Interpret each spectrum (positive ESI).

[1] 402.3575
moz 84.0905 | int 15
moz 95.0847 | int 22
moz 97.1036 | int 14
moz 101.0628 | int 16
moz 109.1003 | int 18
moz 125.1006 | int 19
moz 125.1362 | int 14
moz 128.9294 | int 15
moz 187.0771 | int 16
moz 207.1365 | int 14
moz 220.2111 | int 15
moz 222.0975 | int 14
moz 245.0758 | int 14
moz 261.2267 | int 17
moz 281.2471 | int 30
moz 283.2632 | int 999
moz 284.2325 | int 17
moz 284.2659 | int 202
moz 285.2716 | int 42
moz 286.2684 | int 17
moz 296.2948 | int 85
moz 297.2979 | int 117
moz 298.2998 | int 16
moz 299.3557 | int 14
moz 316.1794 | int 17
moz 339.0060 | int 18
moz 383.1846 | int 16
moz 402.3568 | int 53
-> Best ion formula, uncertain: C23H48NO4+. A better scan would help confirm this. Estimated probability 0.64. Observed at 365 s.
Peak assignments: 402.3568 C23H48NO4+ (precursor) | 296.2948 C19H38NO+ | 283.2632 C18H35O2+

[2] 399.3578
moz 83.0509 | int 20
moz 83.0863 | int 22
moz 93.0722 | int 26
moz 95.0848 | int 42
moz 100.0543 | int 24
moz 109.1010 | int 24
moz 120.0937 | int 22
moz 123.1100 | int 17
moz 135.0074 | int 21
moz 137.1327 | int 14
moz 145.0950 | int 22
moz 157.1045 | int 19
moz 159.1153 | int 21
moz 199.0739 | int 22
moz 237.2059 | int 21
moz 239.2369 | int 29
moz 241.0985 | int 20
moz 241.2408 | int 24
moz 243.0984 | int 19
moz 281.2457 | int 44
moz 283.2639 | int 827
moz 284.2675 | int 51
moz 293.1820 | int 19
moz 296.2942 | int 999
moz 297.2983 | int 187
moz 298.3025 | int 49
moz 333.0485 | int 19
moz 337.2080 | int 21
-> Likely pendecamaine, CCCCCCCCCCCCCCCC(=O)NCCC[N+](C)(C)CC(=O)[O-] or a close isomer (C23H46N2O3, [M+H]+). Estimated probability 0.81. Observed at 365 s.
Peak assignments: 296.2942 C19H38NO+ | 283.2639 C18H35O2+ | 95.0848 C7H11+
Chance of each structure for C23H46N2O3 [M+H]+: pendecamaine, CCCCCCCCCCCCCCCC(=O)NCCC[N+](C)(C)CC(=O)[O-] 0.81 | not listed 0.19

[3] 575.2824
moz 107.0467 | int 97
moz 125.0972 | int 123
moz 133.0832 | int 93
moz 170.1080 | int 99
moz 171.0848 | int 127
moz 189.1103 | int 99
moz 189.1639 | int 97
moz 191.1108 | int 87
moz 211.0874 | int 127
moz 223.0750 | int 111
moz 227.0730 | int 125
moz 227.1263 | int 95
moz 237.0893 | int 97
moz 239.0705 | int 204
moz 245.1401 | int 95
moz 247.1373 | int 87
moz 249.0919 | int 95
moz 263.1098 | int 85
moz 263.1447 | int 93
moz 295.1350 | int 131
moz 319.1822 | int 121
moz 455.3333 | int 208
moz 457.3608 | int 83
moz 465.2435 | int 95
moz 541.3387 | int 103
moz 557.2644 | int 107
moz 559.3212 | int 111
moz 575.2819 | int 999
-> Best ion formula, uncertain: C29H44NaO10+. A better scan would help confirm this. Observed at 365 s.

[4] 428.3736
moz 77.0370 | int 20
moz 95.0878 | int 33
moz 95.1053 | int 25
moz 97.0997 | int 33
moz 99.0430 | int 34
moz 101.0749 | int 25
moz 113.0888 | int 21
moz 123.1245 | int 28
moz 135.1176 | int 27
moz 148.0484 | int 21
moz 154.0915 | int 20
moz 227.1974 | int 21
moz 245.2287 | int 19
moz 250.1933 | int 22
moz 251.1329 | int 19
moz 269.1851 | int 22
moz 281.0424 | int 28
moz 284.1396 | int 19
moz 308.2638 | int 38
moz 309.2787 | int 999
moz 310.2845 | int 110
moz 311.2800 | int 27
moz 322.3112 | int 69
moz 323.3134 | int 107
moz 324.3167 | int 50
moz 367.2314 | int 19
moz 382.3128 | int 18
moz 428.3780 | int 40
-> Best ion formula, uncertain: C25H50NO4+. A better scan would help confirm this. Estimated probability 0.85. Observed at 374 s.
Peak assignments: 428.3780 C25H50NO4+ (precursor) | 322.3112 C21H40NO+ | 309.2787 C20H37O2+

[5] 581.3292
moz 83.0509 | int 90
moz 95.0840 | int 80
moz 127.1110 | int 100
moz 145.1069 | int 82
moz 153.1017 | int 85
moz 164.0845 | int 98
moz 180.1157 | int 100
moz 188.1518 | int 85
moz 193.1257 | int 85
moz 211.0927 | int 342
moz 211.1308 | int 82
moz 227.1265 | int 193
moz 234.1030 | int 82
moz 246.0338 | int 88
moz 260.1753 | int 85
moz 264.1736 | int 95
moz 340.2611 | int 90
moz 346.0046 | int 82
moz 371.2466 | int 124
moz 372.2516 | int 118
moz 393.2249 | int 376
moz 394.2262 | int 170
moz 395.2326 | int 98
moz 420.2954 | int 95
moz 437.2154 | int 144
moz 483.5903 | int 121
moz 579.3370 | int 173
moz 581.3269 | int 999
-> Best ion formula, uncertain: C29H50NaO10+. A better scan would help confirm this. Observed at 378 s.

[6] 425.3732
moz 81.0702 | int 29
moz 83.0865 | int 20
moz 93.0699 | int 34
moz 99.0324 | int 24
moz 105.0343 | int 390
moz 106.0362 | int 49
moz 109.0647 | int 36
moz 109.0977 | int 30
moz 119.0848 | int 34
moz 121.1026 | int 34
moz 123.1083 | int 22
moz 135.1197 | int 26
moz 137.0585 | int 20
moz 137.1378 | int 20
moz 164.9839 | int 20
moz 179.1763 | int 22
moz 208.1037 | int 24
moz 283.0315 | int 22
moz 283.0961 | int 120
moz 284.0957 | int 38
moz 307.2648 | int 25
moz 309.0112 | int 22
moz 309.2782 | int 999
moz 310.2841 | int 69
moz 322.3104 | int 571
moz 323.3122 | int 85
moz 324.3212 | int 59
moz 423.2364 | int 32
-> [M+H]+ of C25H48N2O3; a weak lead is CCCCCCCCC=CCCCCCCCC(=O)NCCC[N+](C)(C)CC(=O)[O-] or something close to it. Estimated probability 0.52. Observed at 381 s.
Peak assignments: 322.3104 C21H40NO+ | 309.2782 C20H37O2+ | 105.0343 C7H5O+
Chance of each structure for C25H48N2O3 [M+H]+: CCCCCCCCC=CCCCCCCCC(=O)NCCC[N+](C)(C)CC(=O)[O-] 0.52 | not listed 0.48

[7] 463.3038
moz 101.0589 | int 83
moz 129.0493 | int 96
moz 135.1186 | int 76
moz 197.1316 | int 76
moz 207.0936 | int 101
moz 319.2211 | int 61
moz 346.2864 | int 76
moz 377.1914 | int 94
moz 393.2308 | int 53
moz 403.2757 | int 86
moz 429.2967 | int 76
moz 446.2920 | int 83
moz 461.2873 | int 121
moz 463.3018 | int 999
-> Best ion formula, uncertain: C25H44NaO6+. Another ion of the same compound would help confirm this. Observed at 383 s.

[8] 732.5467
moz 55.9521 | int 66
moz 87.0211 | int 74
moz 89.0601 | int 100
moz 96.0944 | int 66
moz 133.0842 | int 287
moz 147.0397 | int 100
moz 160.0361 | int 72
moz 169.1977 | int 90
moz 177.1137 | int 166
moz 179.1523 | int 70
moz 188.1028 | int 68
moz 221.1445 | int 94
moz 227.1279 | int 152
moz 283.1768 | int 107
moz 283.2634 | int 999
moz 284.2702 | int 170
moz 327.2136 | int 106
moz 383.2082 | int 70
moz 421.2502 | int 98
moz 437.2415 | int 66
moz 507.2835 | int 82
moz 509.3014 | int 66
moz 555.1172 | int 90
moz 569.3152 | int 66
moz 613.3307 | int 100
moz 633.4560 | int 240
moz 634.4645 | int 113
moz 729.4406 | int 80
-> Likely formula C36H74O13 ([M+NH4]+, ion C36H78NO13+). Estimated probability 0.74. Observed at 391 s.
Peak assignments: 633.4560 C34H65O10+ (C2H13NO3 lost) | 383.2082 C20H31O7+ | 283.2634 C18H35O2+ | 283.1768 C12H27O7+ | 227.1279 C12H19O4+ | 89.0601 C4H9O2+
Chance of each structure for C36H74O13 [M+NH4]+: CCCCCCCCCCCCOCCOCCOCCOCCOCCOCCOCCOCCOCCOCCOCCOCCO 0.32 | not listed 0.68

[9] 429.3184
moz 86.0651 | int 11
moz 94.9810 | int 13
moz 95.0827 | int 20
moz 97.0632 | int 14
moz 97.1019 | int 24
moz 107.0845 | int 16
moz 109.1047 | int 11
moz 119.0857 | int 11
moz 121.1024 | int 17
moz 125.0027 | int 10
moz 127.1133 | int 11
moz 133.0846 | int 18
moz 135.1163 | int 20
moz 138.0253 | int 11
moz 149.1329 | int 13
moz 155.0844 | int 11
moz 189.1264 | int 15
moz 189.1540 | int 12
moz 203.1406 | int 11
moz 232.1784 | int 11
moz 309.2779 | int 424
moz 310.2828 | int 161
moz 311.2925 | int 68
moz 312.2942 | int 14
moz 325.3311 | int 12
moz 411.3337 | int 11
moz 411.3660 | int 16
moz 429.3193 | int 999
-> [M+Na]+ of C22H46O6; a weak lead is Laureth-5, CCCCCCCCCCCCOCCOCCOCCOCCOCCO or something close to it. Likely class: Organooxygen compounds. Another ion of the same compound would help confirm this. Estimated probability 0.54. Observed at 396 s.
Peak assignments: 429.3193 C22H46NaO6+ (precursor) | 135.1163 C10H15+ | 97.1019 C7H13+

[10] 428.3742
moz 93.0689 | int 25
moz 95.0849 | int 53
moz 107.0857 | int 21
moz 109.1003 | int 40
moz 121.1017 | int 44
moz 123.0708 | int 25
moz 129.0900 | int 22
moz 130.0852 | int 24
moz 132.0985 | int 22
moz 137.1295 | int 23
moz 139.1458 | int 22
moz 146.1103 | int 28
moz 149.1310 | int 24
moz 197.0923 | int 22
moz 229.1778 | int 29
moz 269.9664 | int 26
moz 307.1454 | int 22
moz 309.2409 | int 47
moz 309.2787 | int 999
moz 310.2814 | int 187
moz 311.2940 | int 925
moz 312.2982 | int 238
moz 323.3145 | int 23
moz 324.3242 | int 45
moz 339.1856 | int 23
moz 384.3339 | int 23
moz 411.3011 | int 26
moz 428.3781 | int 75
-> Likely formula C25H50NO4 ([M]+, ion C25H50NO4+). A better scan would help confirm this. Estimated probability 0.80. Observed at 399 s.
Peak assignments: 428.3781 C25H50NO4+ (precursor) | 324.3242 C21H42NO+ | 311.2940 C20H39O2+ | 309.2787 C20H37O2+ | 121.1017 C9H13+ | 95.0849 C7H11+
Chance of each structure for C25H50NO4 [M]+: CCCCCCCCC=CCCCCCCCC(=O)OCC[N+](C)(CCO)CCO 0.47 | not listed 0.53

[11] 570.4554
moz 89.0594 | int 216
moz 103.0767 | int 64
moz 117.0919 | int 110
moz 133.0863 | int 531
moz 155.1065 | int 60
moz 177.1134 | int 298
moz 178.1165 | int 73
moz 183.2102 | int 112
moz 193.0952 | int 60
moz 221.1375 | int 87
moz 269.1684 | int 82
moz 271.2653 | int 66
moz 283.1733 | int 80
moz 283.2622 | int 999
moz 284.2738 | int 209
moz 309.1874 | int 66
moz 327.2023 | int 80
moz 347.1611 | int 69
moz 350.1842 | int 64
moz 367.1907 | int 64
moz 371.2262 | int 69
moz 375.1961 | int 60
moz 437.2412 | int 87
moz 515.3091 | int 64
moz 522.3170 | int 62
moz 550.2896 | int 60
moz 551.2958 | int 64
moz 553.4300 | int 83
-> Best ion formula, uncertain: C29H64NO9+. Estimated probability 0.74. Observed at 400 s.
Peak assignments: 553.4300 C29H61O9+ (NH3 lost) | 371.2262 C16H35O9+ | 327.2023 C14H31O8+ | 283.2622 C18H35O2+ | 221.1375 C10H21O5+ | 183.2102 C13H27+ | 155.1065 C9H15O2+ | 133.0863 C6H13O3+ | 117.0919 C6H13O2+ | 89.0594 C4H9O2+
Chance of each structure for C29H60O9 [M+NH4]+: CCCCCCCCCCCCCOCCOCCOCCOCCOCCOCCOCCOCCO 0.11 | CC(C)CCCCCCCCCCOCCOCCOCCOCCOCCOCCOCCOCCO 0.05 | not listed 0.84

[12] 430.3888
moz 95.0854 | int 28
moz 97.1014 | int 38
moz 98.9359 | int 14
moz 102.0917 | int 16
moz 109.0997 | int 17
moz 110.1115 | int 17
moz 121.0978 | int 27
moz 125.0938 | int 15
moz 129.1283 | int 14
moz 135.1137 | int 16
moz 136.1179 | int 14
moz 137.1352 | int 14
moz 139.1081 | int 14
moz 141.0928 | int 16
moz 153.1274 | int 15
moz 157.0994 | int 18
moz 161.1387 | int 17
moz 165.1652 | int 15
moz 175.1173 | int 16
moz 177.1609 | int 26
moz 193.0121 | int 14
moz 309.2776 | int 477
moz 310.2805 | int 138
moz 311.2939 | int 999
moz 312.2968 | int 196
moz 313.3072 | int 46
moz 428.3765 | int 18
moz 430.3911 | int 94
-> [M]+ of C25H52NO4; a weak lead is bis(2-hydroxyethyl)-methyl-(2-octadecanoyloxyethyl)azanium, CCCCCCCCCCCCCCCCCC(=O)OCC[N+](C)(CCO)CCO or something close to it. A better scan would help confirm this. Estimated probability 0.56. Observed at 402 s.
Peak assignments: 430.3911 C25H52NO4+ (precursor) | 311.2939 C20H39O2+
Chance of each structure: bis(2-hydroxyethyl)-methyl-(2-octadecanoyloxyethyl)azanium, CCCCCCCCCCCCCCCCCC(=O)OCC[N+](C)(CCO)CCO as [M]+ 0.56 | 2-(2-prop-2-enoxyethoxy)ethyl octadecanoate, C=CCOCCOCCOC(=O)CCCCCCCCCCCCCCCCC as [M+NH4]+ 0.03 | 2-[2-[2-(methylamino)ethoxy]ethoxy]ethyl octadecanoate, CCCCCCCCCCCCCCCCCC(=O)OCCOCCOCCNC as [M+H]+ 0.03 | not listed 0.38

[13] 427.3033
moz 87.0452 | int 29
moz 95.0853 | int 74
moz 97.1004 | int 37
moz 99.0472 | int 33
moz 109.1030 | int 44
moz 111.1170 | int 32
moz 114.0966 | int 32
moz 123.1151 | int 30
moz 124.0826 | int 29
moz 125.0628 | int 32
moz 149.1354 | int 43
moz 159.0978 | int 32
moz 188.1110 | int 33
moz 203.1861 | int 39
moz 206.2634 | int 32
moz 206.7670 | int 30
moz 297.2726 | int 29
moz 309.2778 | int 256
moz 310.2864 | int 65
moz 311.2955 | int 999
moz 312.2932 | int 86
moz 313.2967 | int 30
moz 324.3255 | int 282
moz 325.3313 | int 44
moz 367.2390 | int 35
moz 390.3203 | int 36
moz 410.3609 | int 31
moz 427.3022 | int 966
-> Likely formula C22H44O6 ([M+Na]+, ion C22H44NaO6+). Another ion of the same compound would help confirm this. Estimated probability 0.89. Observed at 408 s.
Peak assignments: 427.3022 C22H44NaO6+ (precursor) | 311.2955 C20H39O2+ | 95.0853 C7H11+

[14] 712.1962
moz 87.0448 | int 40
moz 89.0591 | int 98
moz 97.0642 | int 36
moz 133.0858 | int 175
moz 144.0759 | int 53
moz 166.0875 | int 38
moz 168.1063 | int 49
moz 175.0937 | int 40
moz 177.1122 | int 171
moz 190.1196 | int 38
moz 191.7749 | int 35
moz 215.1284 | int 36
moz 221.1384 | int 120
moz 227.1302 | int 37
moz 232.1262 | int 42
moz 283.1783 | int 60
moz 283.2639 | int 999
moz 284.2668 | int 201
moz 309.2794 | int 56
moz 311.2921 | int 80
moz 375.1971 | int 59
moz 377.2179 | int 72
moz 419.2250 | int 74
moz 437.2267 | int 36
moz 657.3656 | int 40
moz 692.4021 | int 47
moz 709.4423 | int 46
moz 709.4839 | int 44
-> Low-mass fragments fit 144.0759 C5H10N3O2+, 89.0591 C4H9O2+. Observed at 411 s.

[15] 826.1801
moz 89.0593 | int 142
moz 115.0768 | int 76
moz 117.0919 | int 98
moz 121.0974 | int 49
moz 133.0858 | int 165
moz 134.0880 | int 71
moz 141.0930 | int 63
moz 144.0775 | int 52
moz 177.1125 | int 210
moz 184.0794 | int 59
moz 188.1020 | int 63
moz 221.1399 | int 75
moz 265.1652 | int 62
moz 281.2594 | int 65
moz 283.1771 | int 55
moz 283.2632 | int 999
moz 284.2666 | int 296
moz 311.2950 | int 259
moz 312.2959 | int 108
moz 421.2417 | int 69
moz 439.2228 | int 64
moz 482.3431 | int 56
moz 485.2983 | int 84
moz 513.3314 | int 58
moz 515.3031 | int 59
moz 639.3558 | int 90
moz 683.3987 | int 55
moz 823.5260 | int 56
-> Low-mass fragments fit 117.0919 C6H13O2+, 89.0593 C4H9O2+. Observed at 415 s.

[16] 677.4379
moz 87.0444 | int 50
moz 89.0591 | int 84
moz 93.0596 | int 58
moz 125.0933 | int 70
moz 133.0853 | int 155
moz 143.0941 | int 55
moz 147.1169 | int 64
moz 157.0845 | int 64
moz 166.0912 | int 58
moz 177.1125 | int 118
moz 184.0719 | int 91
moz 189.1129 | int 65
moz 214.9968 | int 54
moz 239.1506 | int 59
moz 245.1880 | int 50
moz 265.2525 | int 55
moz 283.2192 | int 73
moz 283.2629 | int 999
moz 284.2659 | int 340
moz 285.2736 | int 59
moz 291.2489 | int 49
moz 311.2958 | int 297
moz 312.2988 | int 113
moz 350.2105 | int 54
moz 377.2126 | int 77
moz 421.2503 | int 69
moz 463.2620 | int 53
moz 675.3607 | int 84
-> Low-mass fragments fit 147.1169 C11H15+, 89.0591 C4H9O2+, 87.0444 C4H7O2+. Observed at 421 s.

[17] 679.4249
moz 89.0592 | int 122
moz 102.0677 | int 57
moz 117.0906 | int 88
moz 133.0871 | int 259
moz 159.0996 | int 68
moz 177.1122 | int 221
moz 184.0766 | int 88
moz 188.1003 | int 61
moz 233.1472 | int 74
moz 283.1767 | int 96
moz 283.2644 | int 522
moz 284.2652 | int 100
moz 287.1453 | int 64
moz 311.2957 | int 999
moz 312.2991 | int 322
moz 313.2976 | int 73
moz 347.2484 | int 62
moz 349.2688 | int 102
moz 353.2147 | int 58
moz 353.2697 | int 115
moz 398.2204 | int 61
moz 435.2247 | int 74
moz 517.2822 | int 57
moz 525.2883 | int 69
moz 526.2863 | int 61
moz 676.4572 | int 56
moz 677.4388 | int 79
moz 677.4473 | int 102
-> Best ion formula, uncertain: C34H63O13+. Estimated probability 0.55. Observed at 422 s.
Peak assignments: 525.2883 C24H45O12+ | 435.2247 C20H35O10+ | 353.2697 C21H37O4+ | 311.2957 C20H39O2+ | 283.2644 C18H35O2+ | 283.1767 C12H27O7+ | 177.1122 C8H17O4+ | 117.0906 C6H13O2+ | 89.0592 C4H9O2+

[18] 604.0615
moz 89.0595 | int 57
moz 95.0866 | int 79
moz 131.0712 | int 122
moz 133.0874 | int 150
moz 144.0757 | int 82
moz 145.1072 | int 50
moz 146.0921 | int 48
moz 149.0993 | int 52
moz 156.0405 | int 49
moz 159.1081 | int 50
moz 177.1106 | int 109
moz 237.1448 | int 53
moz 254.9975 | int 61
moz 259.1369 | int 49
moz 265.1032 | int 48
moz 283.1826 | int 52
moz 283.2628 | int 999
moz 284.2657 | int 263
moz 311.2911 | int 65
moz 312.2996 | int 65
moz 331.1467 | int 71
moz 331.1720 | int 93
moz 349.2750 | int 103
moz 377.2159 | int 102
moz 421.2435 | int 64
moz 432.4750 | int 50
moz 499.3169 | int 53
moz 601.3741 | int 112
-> Low-mass fragments fit 131.0712 C6H11O3+, 89.0595 C4H9O2+. Observed at 424 s.

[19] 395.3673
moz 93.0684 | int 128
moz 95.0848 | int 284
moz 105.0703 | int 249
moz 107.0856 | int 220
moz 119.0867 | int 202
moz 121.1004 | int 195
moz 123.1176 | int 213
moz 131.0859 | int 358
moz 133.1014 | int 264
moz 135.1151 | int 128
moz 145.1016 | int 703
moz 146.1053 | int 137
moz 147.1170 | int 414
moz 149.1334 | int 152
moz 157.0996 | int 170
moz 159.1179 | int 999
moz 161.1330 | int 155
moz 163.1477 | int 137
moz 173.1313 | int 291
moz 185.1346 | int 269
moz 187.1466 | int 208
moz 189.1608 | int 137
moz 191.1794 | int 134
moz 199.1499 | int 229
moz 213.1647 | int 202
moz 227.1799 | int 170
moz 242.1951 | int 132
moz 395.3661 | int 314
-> Best ion formula, uncertain: C29H47+. Likely class: Steroids and steroid derivatives. Estimated probability 0.88. Observed at 426 s.
Peak assignments: 395.3661 C29H47+ (precursor) | 227.1799 C17H23+ | 213.1647 C16H21+ | 191.1794 C14H23+ | 163.1477 C12H19+ | 161.1330 C12H17+ | 159.1179 C12H15+ | 149.1334 C11H17+ | 147.1170 C11H15+ | 145.1016 C11H13+ | 133.1014 C10H13+ | 131.0859 C10H11+ | 123.1176 C9H15+ | 121.1004 C9H13+ | 107.0856 C8H11+ | 105.0703 C8H9+ | 95.0848 C7H11+
Chance of each structure: Ikshusterol, CCC(CCC(C)C1CCC2C3C(O)C=C4CC(O)CCC4(C)C3CCC12C)C(C)C as [M+H-2H2O]+ 0.19 | Stigmast-4-ene-3,6-diol, CCC(CCC(C)C1CCC2C3CC(O)C4=CC(O)CCC4(C)C3CCC12C)C(C)C as [M+H-2H2O]+ 0.04 | CCC(CCC(C)C1CCC2C3C=CC4=CC=CCC4(C)C3CCC12C)C(C)C as [M+H]+ 0.04 | not listed 0.73

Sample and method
Sample origin: Homo sapiens
Acquired on: maXis
Preparation in this study: Skin sampled with 50% ethanol-soaked cotton swabs, extracted with 100% methanol, internal standards sulfamethizole and sulfachloropyridazine; reverse-phase C18 LC-MS, ESI positive, maXis Impact HD.
Clinical group: transplant recipients, chronic illness
Side: Right
Method: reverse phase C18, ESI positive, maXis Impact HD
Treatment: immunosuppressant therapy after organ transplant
Extract: methanol 100%
Material: hand skin swab
Time: clinic visit
Study: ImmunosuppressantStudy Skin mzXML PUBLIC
